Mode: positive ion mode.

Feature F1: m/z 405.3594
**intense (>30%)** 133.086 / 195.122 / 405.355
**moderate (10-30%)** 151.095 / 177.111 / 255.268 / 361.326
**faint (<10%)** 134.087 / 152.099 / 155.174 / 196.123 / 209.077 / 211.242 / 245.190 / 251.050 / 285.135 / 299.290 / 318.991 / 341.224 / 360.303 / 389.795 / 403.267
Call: Tentatively 2-[2-[2-(2-pentadecoxyethoxy)ethoxy]ethoxy]ethanol, CCCCCCCCCCCCCCCOCCOCCOCCOCCO or a related isomer (C23H48O5, [M+H]+). Class: Organooxygen compounds. tR 7.7 min.
Ranked candidates for C23H48O5 [M+H]+: 2-[2-[2-(2-pentadecoxyethoxy)ethoxy]ethoxy]ethanol, CCCCCCCCCCCCCCCOCCOCCOCCOCCO 0.61 | something else 0.39
Assigned peaks: m/z 405.355 C23H49O5+ (precursor) | m/z 361.326 C21H45O4+ (loss of C2H4O) | m/z 299.290 C19H39O2+ | m/z 255.268 C17H35O+ | m/z 211.242 C15H31+ | m/z 195.122 C8H19O5+ | m/z 151.095 C6H15O4+

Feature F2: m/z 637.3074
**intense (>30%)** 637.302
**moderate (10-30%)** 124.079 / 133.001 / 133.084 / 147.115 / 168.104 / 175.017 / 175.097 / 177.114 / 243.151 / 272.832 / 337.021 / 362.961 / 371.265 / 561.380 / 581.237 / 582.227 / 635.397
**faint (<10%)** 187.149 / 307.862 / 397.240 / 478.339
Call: Tentatively Neomycin, NCC1OC(OC2C(CO)OC(OC3C(O)C(N)CC(N)C3OC3OC(CN)C(O)C(O)C3N)C2O)C(N)C(O)C1O or a related isomer (C23H46N6O13, [M+Na]+). This scan alone may not settle the call. tR 7.5 min.
Ranked candidates for C23H46N6O13 [M+Na]+: Neomycin, NCC1OC(OC2C(CO)OC(OC3C(O)C(N)CC(N)C3OC3OC(CN)C(O)C(O)C3N)C2O)C(N)C(O)C1O 0.54 | something else 0.46
Assigned peaks: m/z 637.302 C23H46N6NaO13+ (precursor) | m/z 581.237 C19H38N6NaO13+ (loss of C4H8) | m/z 243.151 C7H20N6NaO2+ | m/z 187.149 C14H19+

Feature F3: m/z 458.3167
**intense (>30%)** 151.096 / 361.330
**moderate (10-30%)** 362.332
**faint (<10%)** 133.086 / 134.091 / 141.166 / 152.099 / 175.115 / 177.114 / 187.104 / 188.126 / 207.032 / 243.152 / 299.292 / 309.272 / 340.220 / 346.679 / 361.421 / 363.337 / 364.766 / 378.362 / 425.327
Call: Tentatively 2-[2-(2-pentadecoxyethoxy)ethoxy]ethyl hydrogen sulfate, CCCCCCCCCCCCCCCOCCOCCOCCOS(=O)(=O)O or a related isomer (C21H44O7S, [M+NH4]+). This scan alone may not settle the call. tR 7.8 min.
Ranked candidates for C21H44O7S [M+NH4]+: 2-[2-(2-pentadecoxyethoxy)ethoxy]ethyl hydrogen sulfate, CCCCCCCCCCCCCCCOCCOCCOCCOS(=O)(=O)O 0.53 | something else 0.47
Assigned peaks: m/z 361.330 C21H45O4+ (loss of H3NO3S) | m/z 151.096 C6H15O4+ | m/z 133.086 C6H13O3+

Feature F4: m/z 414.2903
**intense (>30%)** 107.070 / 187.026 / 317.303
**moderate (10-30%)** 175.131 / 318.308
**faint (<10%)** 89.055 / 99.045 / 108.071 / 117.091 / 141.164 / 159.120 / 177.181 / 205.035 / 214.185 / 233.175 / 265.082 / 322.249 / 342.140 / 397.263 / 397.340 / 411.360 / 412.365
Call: C19H44NO6S+; most likely C19H40O6S as [M+NH4]+. No structure assigned. tR 7.6 min.
Ranked candidates for C19H40O6S [M+NH4]+: 2-(2-pentadecoxyethoxy)ethyl hydrogen sulfate, CCCCCCCCCCCCCCCOCCOCCOS(=O)(=O)O 0.48 | something else 0.52
Assigned peaks: m/z 397.263 C19H41O6S+ (loss of NH3) | m/z 317.303 C19H41O3+ (loss of H3NO3S) | m/z 233.175 C12H25O4+ | m/z 187.026 C4H11O6S+ | m/z 175.131 C9H19O3+ | m/z 159.120 C9H19S+ | m/z 141.164 C10H21+ | m/z 117.091 C6H13O2+ | m/z 107.070 C4H11O3+ | m/z 99.045 C5H7O2+

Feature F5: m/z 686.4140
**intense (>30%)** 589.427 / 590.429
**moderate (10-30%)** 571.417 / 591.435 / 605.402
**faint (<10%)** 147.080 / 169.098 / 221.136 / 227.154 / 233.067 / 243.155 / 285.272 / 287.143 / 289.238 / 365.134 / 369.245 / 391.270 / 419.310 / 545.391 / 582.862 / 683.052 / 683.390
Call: Ion formula probably C30H65NNaO12S+. Another ion of the same compound would help confirm this. tR 7.5 min.
Assigned peaks: m/z 589.427 C30H62NaO9+ (loss of H3NO3S)

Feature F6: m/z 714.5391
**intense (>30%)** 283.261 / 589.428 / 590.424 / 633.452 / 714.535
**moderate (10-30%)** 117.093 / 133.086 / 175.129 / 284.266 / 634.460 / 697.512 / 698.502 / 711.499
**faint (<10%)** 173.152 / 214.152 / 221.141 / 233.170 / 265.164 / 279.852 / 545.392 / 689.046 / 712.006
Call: Tentatively CCCCCCCCCCCCCCCC(=O)OCCOCCOCCOCCOCCOCCOCCOCCOCCOCCO or a related isomer (C36H72O12, [M+NH4]+). Class: Fatty Acyls. This scan alone may not settle the call. tR 7.5 min.
Ranked candidates for C36H72O12 [M+NH4]+: CCCCCCCCCCCCCCCC(=O)OCCOCCOCCOCCOCCOCCOCCOCCOCCOCCO 0.63 | something else 0.37
Assigned peaks: m/z 714.535 C36H76NO12+ (precursor) | m/z 698.502 C35H72NO12+ (loss of CH4) | m/z 697.512 C36H73O12+ (loss of NH3) | m/z 633.452 C34H65O10+ (loss of C2H11NO2) | m/z 283.261 C18H35O2+ | m/z 265.164 C12H25O6+ | m/z 173.152 C10H21O2+ | m/z 133.086 C6H13O3+

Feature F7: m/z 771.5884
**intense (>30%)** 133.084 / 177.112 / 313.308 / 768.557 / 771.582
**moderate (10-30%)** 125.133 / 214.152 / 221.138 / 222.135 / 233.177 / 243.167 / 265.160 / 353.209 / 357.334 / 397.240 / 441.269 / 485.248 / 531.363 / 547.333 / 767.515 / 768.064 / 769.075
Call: Ion formula probably C40H83O13+. Another ion of the same compound would help confirm this. tR 7.9 min.
Assigned peaks: m/z 547.333 C24H51O13+ | m/z 441.269 C20H41O10+ | m/z 397.240 C18H37O9+ | m/z 357.334 C22H45O3+ | m/z 353.209 C23H29O3+ | m/z 313.308 C20H41O2+ | m/z 221.138 C10H21O5+ | m/z 177.112 C8H17O4+ | m/z 133.084 C6H13O3+ | m/z 125.133 C9H17+

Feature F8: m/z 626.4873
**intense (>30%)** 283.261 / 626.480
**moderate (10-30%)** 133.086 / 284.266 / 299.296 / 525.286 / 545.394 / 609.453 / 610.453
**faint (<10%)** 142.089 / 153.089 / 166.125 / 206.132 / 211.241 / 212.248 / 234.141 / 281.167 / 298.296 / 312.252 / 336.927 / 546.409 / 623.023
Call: Tentatively CCCCCCCCCCCCCCCC(=O)OCCOCCOCCOCCOCCOCCOCCOCCO or a related isomer (C32H64O10, [M+NH4]+). This scan alone may not settle the call. tR 7.6 min.
Ranked candidates for C32H64O10 [M+NH4]+: CCCCCCCCCCCCCCCC(=O)OCCOCCOCCOCCOCCOCCOCCOCCO 0.60 | something else 0.40
Assigned peaks: m/z 626.480 C32H68NO10+ (precursor) | m/z 610.453 C31H64NO10+ (loss of CH4) | m/z 609.453 C32H65O10+ (loss of NH3) | m/z 312.252 C18H34NO3+ | m/z 299.296 C19H39O2+ | m/z 283.261 C18H35O2+ | m/z 211.241 C15H31+ | m/z 153.089 C9H13O2+ | m/z 133.086 C6H13O3+

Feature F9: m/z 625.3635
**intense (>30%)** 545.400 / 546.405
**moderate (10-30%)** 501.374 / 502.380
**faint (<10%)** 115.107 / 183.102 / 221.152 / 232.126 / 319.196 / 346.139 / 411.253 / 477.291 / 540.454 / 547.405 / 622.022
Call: Tentatively CCCCCCCCCCCCCCOCCOCCOCCOCCOCCOCCOCCOS(=O)(=O)O or a related isomer (C28H58O11S, [M+Na]+). Class: Organic sulfuric acids and derivatives. tR 7.5 min.
Ranked candidates for C28H58O11S [M+Na]+: CCCCCCCCCCCCCCOCCOCCOCCOCCOCCOCCOCCOS(=O)(=O)O 0.64 | something else 0.36
Assigned peaks: m/z 545.400 C28H58NaO8+ (loss of SO3) | m/z 501.374 C26H54NaO7+

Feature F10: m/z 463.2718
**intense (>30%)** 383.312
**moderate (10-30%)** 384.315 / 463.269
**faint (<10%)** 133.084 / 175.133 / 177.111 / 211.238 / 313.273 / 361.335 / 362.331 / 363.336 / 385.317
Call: Tentatively 2-[2-(2-pentadecoxyethoxy)ethoxy]ethyl hydrogen sulfate, CCCCCCCCCCCCCCCOCCOCCOCCOS(=O)(=O)O or a related isomer (C21H44O7S, [M+Na]+). Class: Organic sulfuric acids and derivatives. tR 7.8 min.
Ranked candidates for C21H44O7S [M+Na]+: 2-[2-(2-pentadecoxyethoxy)ethoxy]ethyl hydrogen sulfate, CCCCCCCCCCCCCCCOCCOCCOCCOS(=O)(=O)O 0.68 | something else 0.32
Assigned peaks: m/z 463.269 C21H44NaO7S+ (precursor) | m/z 383.312 C21H44NaO4+ (loss of SO3)

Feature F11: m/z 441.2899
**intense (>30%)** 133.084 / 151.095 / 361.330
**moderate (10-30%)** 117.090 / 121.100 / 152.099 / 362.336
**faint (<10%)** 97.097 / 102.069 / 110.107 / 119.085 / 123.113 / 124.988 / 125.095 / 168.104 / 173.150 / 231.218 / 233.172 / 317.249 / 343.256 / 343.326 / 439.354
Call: Tentatively 2-[2-(2-pentadecoxyethoxy)ethoxy]ethyl hydrogen sulfate, CCCCCCCCCCCCCCCOCCOCCOCCOS(=O)(=O)O or a related isomer (C21H44O7S, [M+H]+). Class: Organic sulfuric acids and derivatives. This scan alone may not settle the call. tR 7.8 min.
Ranked candidates for C21H44O7S [M+H]+: 2-[2-(2-pentadecoxyethoxy)ethoxy]ethyl hydrogen sulfate, CCCCCCCCCCCCCCCOCCOCCOCCOS(=O)(=O)O 0.55 | something else 0.45
Assigned peaks: m/z 361.330 C21H45O4+ (loss of SO3) | m/z 317.249 C18H37O2S+ | m/z 233.172 C12H25O4+ | m/z 151.095 C6H15O4+ | m/z 133.084 C6H13O3+ | m/z 125.095 C8H13O+ | m/z 124.988 C2H5O4S+ | m/z 121.100 C9H13+ | m/z 119.085 C9H11+ | m/z 117.090 C6H13O2+

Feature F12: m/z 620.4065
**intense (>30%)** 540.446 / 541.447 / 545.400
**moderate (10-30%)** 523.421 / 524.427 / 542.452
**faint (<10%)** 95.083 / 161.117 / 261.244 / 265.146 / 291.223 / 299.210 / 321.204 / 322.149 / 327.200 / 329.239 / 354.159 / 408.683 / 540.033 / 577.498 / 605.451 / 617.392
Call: Ion formula probably C28H62NO11S+. Another ion of the same compound would help confirm this. tR 7.5 min.

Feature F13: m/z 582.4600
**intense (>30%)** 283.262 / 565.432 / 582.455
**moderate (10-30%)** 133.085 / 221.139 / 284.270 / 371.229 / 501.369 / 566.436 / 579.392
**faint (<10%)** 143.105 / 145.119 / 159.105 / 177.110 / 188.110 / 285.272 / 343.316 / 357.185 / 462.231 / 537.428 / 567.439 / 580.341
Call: Tentatively CCCCCCCCCCCCCCCC(=O)OCCOCCOCCOCCOCCOCCOCCO or a related isomer (C30H60O9, [M+NH4]+). Class: Fatty Acyls. This scan alone may not settle the call. tR 7.6 min.
Ranked candidates for C30H60O9 [M+NH4]+: CCCCCCCCCCCCCCCC(=O)OCCOCCOCCOCCOCCOCCOCCO 0.68 | something else 0.32
Assigned peaks: m/z 582.455 C30H64NO9+ (precursor) | m/z 565.432 C30H61O9+ (loss of NH3) | m/z 537.428 C29H61O8+ (loss of CH3NO) | m/z 371.229 C16H35O9+ | m/z 343.316 C21H43O3+ | m/z 283.262 C18H35O2+ | m/z 221.139 C10H21O5+ | m/z 177.110 C8H17O4+ | m/z 143.105 C8H15O2+ | m/z 133.085 C6H13O3+

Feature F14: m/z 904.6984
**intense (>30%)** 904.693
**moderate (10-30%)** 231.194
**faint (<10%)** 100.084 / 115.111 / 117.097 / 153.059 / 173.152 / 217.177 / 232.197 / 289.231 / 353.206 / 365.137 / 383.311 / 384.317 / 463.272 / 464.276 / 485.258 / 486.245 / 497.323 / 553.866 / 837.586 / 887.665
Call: Ion formula probably C46H98NO15+. Another ion of the same compound would help confirm this. tR 7.8 min.
Assigned peaks: m/z 904.693 C46H98NO15+ (precursor) | m/z 887.665 C46H95O15+ (loss of NH3) | m/z 485.258 C21H41O12+ | m/z 383.311 C23H43O4+ | m/z 353.206 C23H29O3+ | m/z 231.194 C13H27O3+ | m/z 217.177 C12H25O3+ | m/z 173.152 C10H21O2+ | m/z 115.111 C7H15O+

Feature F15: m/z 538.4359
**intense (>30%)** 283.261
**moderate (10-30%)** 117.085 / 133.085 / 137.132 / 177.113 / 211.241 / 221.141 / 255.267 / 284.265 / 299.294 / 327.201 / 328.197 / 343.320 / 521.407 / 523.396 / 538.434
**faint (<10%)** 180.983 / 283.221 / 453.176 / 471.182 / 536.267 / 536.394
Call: Tentatively CCCCCCCCCCCCCCCC(=O)OCCOCCOCCOCCOCCOCCO or a related isomer (C28H56O8, [M+NH4]+). This scan alone may not settle the call. tR 7.6 min.
Ranked candidates for C28H56O8 [M+NH4]+: CCCCCCCCCCCCCCCC(=O)OCCOCCOCCOCCOCCOCCO 0.57 | something else 0.43
Assigned peaks: m/z 538.434 C28H60NO8+ (precursor) | m/z 521.407 C28H57O8+ (loss of NH3) | m/z 343.320 C21H43O3+ | m/z 328.197 C13H30NO8+ | m/z 327.201 C14H31O8+ | m/z 299.294 C19H39O2+ | m/z 283.261 C18H35O2+ | m/z 255.267 C17H35O+ | m/z 211.241 C15H31+ | m/z 137.132 C10H17+

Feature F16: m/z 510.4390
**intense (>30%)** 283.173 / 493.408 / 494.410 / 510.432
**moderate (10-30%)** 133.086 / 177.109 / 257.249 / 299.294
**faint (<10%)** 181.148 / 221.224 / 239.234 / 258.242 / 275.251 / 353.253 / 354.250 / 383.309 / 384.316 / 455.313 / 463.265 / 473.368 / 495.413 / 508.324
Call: Tentatively CCCCCCCCCCCCCCCOCCOCCOCCOCCOCCOCCO or a related isomer (C27H56O7, [M+NH4]+). Class: Organooxygen compounds. tR 7.7 min.
Ranked candidates for C27H56O7 [M+NH4]+: CCCCCCCCCCCCCCCOCCOCCOCCOCCOCCOCCO 0.57 | something else 0.43
Assigned peaks: m/z 510.432 C27H60NO7+ (precursor) | m/z 493.408 C27H57O7+ (loss of NH3) | m/z 354.250 C16H36NO7+ | m/z 353.253 C17H37O7+ | m/z 283.173 C12H27O7+ | m/z 258.242 C15H32NO2+ | m/z 257.249 C16H33O2+ | m/z 239.234 C16H31O+ | m/z 221.224 C16H29+

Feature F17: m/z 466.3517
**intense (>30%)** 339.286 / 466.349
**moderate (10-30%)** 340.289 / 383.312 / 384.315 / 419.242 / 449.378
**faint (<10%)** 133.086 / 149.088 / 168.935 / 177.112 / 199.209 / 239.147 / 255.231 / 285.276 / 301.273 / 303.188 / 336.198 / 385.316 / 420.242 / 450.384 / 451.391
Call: C25H49NNaO5+; most likely C25H49NO5 as [M+Na]+. No structure assigned. Another ion of the same compound would help confirm this. tR 7.6 min.
Assigned peaks: m/z 466.349 C25H49NNaO5+ (precursor) | m/z 285.276 C18H37O2+

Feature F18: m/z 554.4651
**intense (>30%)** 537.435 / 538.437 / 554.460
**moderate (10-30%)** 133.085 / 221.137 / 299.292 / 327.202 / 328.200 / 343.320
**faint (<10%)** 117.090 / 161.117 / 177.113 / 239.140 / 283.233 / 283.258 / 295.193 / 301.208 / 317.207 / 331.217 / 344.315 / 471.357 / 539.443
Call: Tentatively CCCCCCCCCCCCCCCOCCOCCOCCOCCOCCOCCOCCO or a related isomer (C29H60O8, [M+NH4]+). Class: Organooxygen compounds. tR 7.6 min.
Ranked candidates for C29H60O8 [M+NH4]+: CCCCCCCCCCCCCCCOCCOCCOCCOCCOCCOCCOCCO 0.62 | something else 0.38
Assigned peaks: m/z 554.460 C29H64NO8+ (precursor) | m/z 537.435 C29H61O8+ (loss of NH3) | m/z 327.202 C14H31O8+ | m/z 299.292 C19H39O2+ | m/z 161.117 C8H17O3+ | m/z 117.090 C6H13O2+

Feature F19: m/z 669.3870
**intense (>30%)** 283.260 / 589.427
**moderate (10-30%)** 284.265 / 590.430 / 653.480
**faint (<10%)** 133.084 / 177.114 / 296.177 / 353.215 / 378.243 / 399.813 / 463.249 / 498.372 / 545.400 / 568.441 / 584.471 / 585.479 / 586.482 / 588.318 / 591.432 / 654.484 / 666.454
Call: Tentatively CCCCCCCCCCCCCCOCCOCCOCCOCCOCCOCCOCCOCCOS(=O)(=O)O or a related isomer (C30H62O12S, [M+Na]+). This scan alone may not settle the call. tR 7.6 min.
Ranked candidates for C30H62O12S [M+Na]+: CCCCCCCCCCCCCCOCCOCCOCCOCCOCCOCCOCCOCCOS(=O)(=O)O 0.56 | something else 0.44
Assigned peaks: m/z 589.427 C30H62NaO9+ (loss of SO3) | m/z 545.400 C28H58NaO8+ | m/z 283.260 C18H35O2+ | m/z 133.084 C6H13O3+

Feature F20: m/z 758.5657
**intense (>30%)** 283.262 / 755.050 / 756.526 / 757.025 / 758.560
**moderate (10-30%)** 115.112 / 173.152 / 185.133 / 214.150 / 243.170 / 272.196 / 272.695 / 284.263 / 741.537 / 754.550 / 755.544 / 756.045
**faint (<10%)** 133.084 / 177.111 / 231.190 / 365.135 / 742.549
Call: The ion is C38H80NO13+. This scan alone may not settle the call. tR 7.5 min.

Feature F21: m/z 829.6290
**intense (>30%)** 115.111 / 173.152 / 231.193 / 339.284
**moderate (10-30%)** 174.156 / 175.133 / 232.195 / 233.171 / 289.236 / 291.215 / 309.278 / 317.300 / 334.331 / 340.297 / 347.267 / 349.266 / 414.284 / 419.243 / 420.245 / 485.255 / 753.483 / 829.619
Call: C43H89O14+; most likely C43H88O14 as [M+H]+. No structure assigned. Class: Organooxygen compounds. This scan alone may not settle the call. tR 7.6 min.
Ranked candidates for C43H88O14 [M+H]+: CCCCOC(C)COC(C)COC(C)COC(C)COC(C)COC(C)COC(C)COC(C)COC(C)COC(C)COC(C)COC(C)COC(C)CO 0.13 | CCCCOCC(C)OCC(C)OCC(C)OCC(C)OCC(C)OCC(C)OCC(C)OCC(C)OCC(C)OCC(C)OCC(C)OCC(C)OCC(C)O (in silico) 0.06 | CCCCOCCCOCCCOCCCOCCCOCCCOCCCOCCCOCCCOCCCOCCCOCCCOCCCOCCCO 0.04 | something else 0.77
Assigned peaks: m/z 829.619 C43H89O14+ (precursor) | m/z 419.243 C24H35O6+ | m/z 347.267 C26H35+ | m/z 339.284 C21H39O3+ | m/z 317.300 C19H41O3+ | m/z 309.278 C20H37O2+ | m/z 291.215 C15H31O5+ | m/z 289.236 C16H33O4+ | m/z 233.171 C12H25O4+ | m/z 231.193 C13H27O3+ | m/z 175.133 C9H19O3+ | m/z 173.152 C10H21O2+ | m/z 115.111 C7H15O+

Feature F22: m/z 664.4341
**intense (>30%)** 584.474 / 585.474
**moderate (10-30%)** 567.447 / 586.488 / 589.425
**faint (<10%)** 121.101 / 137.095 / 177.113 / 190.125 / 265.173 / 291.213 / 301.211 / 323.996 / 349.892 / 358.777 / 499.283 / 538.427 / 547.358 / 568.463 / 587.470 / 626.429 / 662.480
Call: Ion formula probably C30H66NO12S+. Another ion of the same compound would help confirm this. tR 7.6 min.

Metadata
Source: Homo sapiens
Acquired on: maXis
Sample metadata: material: skin swab
Dataset: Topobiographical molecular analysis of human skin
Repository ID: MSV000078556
